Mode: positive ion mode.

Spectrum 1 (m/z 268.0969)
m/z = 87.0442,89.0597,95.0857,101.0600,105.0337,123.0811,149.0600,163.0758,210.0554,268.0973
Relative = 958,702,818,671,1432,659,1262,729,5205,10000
label = C4H7O2+,-,-,-,C7H5O+,-,C9H9O2+,C10H11O2+,C13H8NO2+ (loss of C3H6O),C16H14NO3+ precursor
Which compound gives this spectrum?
Ion formula probably C16H14NO3+. (p = 0.85). RT = 2.2 min

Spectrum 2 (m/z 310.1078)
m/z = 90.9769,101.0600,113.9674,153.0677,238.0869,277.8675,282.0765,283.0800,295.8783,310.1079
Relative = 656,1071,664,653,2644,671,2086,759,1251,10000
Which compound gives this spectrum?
Ion C18H16NO4+, likely [M+H]+ of C18H15NO4; structure open. RT = 2.5 min

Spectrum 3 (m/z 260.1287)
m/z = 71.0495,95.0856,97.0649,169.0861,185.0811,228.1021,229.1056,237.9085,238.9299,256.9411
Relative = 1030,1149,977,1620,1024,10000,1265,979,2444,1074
label = C4H7O+,C7H11+,C6H9O+,C9H13O3+ (loss of C6H5N),-,C14H14NO2+ (loss of CH4O),-,-,-,-
Annotation?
Ion formula probably C15H18NO3+. (p = 0.84). RT = 2.4 min

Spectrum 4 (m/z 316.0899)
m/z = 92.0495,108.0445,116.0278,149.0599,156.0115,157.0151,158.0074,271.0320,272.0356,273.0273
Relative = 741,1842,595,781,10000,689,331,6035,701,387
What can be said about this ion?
Losses from the precursor: C2H7N to 271.0320. By mass alone: 108.0445 C6H6NO+, 92.0495 C6H6N+. RT = 2.4 min

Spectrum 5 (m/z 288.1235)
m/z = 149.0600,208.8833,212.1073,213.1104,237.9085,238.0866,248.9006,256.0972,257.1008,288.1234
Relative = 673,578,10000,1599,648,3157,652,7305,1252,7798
label = C9H9O2+,-,C14H14NO+ (loss of C2H4O3),-,-,C15H12NO2+ (loss of CH6O2),-,C15H14NO3+ (loss of CH4O),-,C16H18NO4+ precursor
What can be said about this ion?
Ion C16H18NO4+, likely [M+H]+ of C16H17NO4; structure open. (p = 0.73). RT = 1.9 min.
Structure candidates for C16H17NO4 [M+H]+, most likely first: COC1C=CC2=CC(=O)N3CCC4=C(CC(=O)OC4)C23C1: 12%; none of these: 88%

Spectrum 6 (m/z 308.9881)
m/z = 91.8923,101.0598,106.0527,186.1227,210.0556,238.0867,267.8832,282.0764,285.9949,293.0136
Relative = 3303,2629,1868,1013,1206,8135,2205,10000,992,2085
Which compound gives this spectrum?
Composition C9H10KN4O2S2+; not identified further. This ion alone may not settle the call. Much of the strong signal is not assigned to this ion. RT = 2.4 min

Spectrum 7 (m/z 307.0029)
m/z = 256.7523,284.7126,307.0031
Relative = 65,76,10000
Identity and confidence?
Composition C10H9ClN4NaO2S+; not identified further. This ion alone may not settle the call. RT = 2.7 min

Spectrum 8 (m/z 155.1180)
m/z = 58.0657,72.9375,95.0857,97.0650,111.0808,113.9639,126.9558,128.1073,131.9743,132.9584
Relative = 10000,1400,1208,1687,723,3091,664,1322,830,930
label = C3H8N+ (loss of C5H7NO),-,C7H11+ (loss of CH4N2O),C6H9O+ (loss of C2H6N2),C7H11O+ (loss of CH4N2),-,-,C7H14NO+ (loss of HCN),-,-
Which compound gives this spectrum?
Ion C8H15N2O+, likely [M+H]+ of C8H14N2O; structure open. (p = 0.76). RT = 1.9 min.
Structure candidates for C8H14N2O [M+H]+, most likely first: N-(2-cyanopropan-2-yl)-2-methylpropanamide, CC(C)C(=O)NC(C)(C)C#N: 9%; N-(1-cyanopropyl)butanamide, CCCC(=O)NC(C#N)CC: 7%; N-(1-cyanopropyl)-2-methylpropanamide, CCC(C#N)NC(=O)C(C)C: 6%; none of these: 78%

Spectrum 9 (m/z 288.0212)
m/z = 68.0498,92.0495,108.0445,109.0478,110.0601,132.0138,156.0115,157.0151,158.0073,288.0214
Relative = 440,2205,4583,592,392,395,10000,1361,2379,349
label = C4H6N+,C6H6N+,C6H6NO+,-,-,-,C6H6NO2S+,-,-,C10H11ClN3O3S+ precursor
Identity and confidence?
Tentatively Cc1onc(NS(=O)(=O)c2ccc(N)cc2)c1Cl (C10H10ClN3O3S, [M+H]+). (p = 0.67). RT = 2.7 min.
Structure candidates for C10H10ClN3O3S [M+H]+, most likely first: Cc1onc(NS(=O)(=O)c2ccc(N)cc2)c1Cl: 67%; none of these: 33%

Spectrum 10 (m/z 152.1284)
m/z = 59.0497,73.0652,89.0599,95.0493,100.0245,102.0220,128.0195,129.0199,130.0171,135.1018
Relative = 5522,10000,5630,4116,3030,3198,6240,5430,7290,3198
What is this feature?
Tentatively 2-(2-Ethoxyethoxy)ethanol, CCOCCOCCO or a related isomer (C6H14O3, [M+NH4]+). Much of the strong signal is not assigned to this ion. RT = 2.0 min

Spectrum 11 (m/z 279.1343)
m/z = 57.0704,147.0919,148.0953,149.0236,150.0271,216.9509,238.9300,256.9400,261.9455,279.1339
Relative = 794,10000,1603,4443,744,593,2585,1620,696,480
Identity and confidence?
Tentative formulas, best first: C14H19N2O4+, score 0.18. Losses from the precursor: C5H8O4 to 147.0919. By mass alone: 147.0919 C9H11N2+, 57.0704 C4H9+. RT = 2.0 min

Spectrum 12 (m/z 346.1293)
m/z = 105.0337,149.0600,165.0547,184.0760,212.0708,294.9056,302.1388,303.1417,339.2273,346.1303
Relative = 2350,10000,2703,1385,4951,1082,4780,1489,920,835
label = C7H5O+,C9H9O2+,C9H9O3+,C12H10NO+,C13H10NO2+,-,C17H20NO4+ (loss of CO2),-,-,C18H20NO6+ precursor
Identity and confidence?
Ion formula probably C18H20NO6+. (p = 0.81). RT = 2.5 min

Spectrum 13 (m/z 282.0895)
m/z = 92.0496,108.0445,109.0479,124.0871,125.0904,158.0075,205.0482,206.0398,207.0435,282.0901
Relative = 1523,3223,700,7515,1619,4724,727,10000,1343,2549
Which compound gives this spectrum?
By mass alone: 124.0871 C6H10N3+, 108.0445 C6H6NO+, 92.0496 C6H6N+. RT = 2.3 min

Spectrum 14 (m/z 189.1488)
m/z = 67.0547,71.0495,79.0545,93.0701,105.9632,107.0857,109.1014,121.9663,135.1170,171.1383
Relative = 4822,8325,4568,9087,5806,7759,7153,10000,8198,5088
label = C5H7+,C4H7O+,C6H7+,C7H9+ (loss of C3H12O3),-,C8H11+ (loss of C2H10O3),C8H13+ (loss of C2H8O3),-,C10H15+ (loss of 3 H2O),C10H19O2+ (loss of H2O)
Identity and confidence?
Ion C10H21O3+, likely [M+H]+ of C10H20O3; structure open. (p = 0.93). RT = 2.1 min

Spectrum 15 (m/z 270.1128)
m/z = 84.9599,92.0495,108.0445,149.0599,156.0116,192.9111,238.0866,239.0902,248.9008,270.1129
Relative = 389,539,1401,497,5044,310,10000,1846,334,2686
label = -,C6H6N+,C6H6NO+,C9H9O2+,-,-,C15H12NO2+ (loss of CH4O),-,-,C16H16NO3+ precursor
Best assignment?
Ion formula probably C16H16NO3+. (p = 0.58). RT = 2.5 min

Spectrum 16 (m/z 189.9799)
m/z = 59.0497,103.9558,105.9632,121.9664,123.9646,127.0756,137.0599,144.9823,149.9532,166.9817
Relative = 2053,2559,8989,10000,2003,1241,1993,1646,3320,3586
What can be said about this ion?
Reads as inorganic or metal-containing ion. (p = 0.80). RT = 1.8 min

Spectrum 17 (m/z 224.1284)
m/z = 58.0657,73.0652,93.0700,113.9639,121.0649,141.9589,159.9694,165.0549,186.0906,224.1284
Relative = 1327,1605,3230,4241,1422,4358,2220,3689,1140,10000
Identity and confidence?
Composition C12H18NO3+; not identified further. RT = 2.7 min

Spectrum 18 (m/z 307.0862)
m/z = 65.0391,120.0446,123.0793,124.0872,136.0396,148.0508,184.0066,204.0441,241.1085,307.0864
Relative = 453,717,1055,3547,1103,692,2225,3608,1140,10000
label = C5H5+,C7H6NO+ from *c1ccc(NC=O)cc1,C6H9N3+•,C6H10N3+ from *Nc1nc(C)cc(C)n1,C7H6NO2+,C7H6N3O+,C7H6NO3S+ from *S(=O)(=O)c1ccc(NC=O)cc1,C6H10N3O3S+,C13H13N4O+ (loss of H2O2S),C13H15N4O3S+ precursor
Best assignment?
Likely Cc1cc(C)nc(NS(=O)(=O)c2ccc(NC=O)cc2)n1 (C13H14N4O3S, [M+H]+). Likely class: Benzene and substituted derivatives. (p = 0.73). RT = 2.3 min.
Structure candidates for C13H14N4O3S [M+H]+, most likely first: Cc1cc(C)nc(NS(=O)(=O)c2ccc(NC=O)cc2)n1: 73%; none of these: 27%

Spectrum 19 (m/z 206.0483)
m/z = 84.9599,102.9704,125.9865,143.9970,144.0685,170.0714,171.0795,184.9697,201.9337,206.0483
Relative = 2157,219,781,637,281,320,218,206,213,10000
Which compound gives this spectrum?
Ion formula probably C10H9ClN3+. A better scan would help confirm this. RT = 1.9 min

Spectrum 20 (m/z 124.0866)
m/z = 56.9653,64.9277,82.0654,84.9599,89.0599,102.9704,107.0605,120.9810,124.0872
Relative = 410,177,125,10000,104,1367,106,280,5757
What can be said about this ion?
Ion formula probably C6H10N3+. The call may need more than this one scan. Much of the strong signal is not assigned to this ion. RT = 2.3 min

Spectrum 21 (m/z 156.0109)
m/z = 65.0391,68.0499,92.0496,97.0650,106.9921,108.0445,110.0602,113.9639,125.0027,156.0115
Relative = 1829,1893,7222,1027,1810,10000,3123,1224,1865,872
label = C5H5+ (loss of CHNO2S),C4H6N+ (loss of C2O2S),C6H6N+ (loss of O2S),-,-,C6H6NO+ (loss of OS),-,C3NO2S+ (loss of C3H6),-,C6H6NO2S+ precursor
Identity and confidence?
Ion C6H6NO2S+, likely [M+H]+ of C6H5NO2S; structure open. (p = 0.85). RT = 2.4 min

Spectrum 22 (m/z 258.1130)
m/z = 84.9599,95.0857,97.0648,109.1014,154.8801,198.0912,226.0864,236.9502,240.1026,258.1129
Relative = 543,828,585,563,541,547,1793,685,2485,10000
label = -,C7H11+,C6H9O+,-,-,C13H12NO+ (loss of C2H4O2),C14H12NO2+ (loss of CH4O),-,C15H14NO2+ (loss of H2O),C15H16NO3+ precursor
Best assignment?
Ion C15H16NO3+, likely [M+H]+ of C15H15NO3; structure open. (p = 0.72). RT = 1.9 min

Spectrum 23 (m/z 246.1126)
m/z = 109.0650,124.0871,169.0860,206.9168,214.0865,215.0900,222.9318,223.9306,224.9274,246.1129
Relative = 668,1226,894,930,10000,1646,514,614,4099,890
label = C7H9O+,-,C9H13O3+ (loss of C5H3N),-,C13H12NO2+ (loss of CH4O),-,-,-,-,C14H16NO3+ precursor
Identity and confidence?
Ion formula probably C14H16NO3+. (p = 0.87). RT = 2.0 min

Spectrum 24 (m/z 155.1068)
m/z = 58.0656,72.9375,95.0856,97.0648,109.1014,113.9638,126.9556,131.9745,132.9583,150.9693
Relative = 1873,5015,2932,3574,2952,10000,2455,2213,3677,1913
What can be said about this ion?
Ion C9H15O2+, likely [M+H]+ of C9H14O2; structure open. Much of the strong signal is not assigned to this ion. RT = 1.8 min

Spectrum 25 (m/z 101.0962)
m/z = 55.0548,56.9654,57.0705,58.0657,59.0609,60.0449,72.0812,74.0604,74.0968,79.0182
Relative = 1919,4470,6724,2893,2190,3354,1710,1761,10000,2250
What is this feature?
Composition C6H13O+; not identified further. A better scan would help confirm this. Much of the strong signal is not assigned to this ion. RT = 2.6 min

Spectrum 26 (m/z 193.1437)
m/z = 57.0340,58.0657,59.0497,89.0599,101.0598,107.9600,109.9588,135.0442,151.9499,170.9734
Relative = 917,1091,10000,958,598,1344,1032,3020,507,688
label = C3H5O+,-,C3H7O+,C4H9O2+,C5H9O2+ (loss of C4H12O2),-,-,-,-,-
What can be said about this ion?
Ion C9H21O4+, likely [M+H]+ of C9H20O4; structure open. Likely class: Organooxygen compounds. A better scan would help confirm this. (p = 0.92). RT = 2.0 min.
Structure candidates for C9H20O4 [M+H]+, most likely first: 2-[2-(2-hydroxypropoxy)propoxy]propan-1-ol, CC(O)COC(C)COC(C)CO: 31%; 3-[3-(3-hydroxypropoxy)propoxy]propan-1-ol, OCCCOCCCOCCCO: 25%; 1-[2-(2-hydroxypropoxy)propoxy]propan-2-ol, CC(O)COCC(C)OCC(C)O: 4%; none of these: 40%

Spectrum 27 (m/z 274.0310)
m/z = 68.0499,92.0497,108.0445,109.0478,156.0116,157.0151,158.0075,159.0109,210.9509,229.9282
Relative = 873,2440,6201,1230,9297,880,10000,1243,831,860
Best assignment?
By mass alone: 108.0445 C6H6NO+, 92.0497 C6H6N+, 68.0499 C4H6N+. RT = 2.4 min

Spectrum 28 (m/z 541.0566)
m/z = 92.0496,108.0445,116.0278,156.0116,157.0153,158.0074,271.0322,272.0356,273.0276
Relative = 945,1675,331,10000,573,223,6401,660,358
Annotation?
Possibly a dimer of the ion at 271.0322. By mass alone: 108.0445 C6H6NO+, 92.0496 C6H6N+. RT = 2.4 min

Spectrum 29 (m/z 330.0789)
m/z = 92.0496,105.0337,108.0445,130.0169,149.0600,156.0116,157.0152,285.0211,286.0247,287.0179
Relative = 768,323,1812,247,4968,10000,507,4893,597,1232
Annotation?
Tentative formulas, best first: C9H20N3O6S2+, score 0.10. Losses from the precursor: C2H7N to 285.0211. By mass alone: 108.0445 C6H6NO+, 92.0496 C6H6N+. RT = 2.7 min

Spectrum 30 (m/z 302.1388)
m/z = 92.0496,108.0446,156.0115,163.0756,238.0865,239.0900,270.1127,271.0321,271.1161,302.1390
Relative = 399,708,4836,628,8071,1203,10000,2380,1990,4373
label = -,C6H6NO+,-,C10H11O2+,C15H12NO2+ (loss of C2H8O2),-,C16H16NO3+ (loss of CH4O),-,-,C17H20NO4+ precursor
Which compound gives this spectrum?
Ion C17H20NO4+, likely [M+H]+ of C17H19NO4; structure open. (p = 0.82). RT = 2.4 min.
Structure candidates for C17H19NO4 [M+H]+, most likely first: COC(=O)C1=C(C)NC(C)=C(C(=O)OC)C1c1ccccc1: 10%; CCc1ccc(C2C(C(=O)OC)=CNC=C2C(=O)OC)cc1: 3%; none of these: 87%

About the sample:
MS platform: Q Exactive
Method: C18 positive mode DDA Q Exactive
Run type: pooled QC
Data set: Maternal Infant Mouse Antibiotics
Accession: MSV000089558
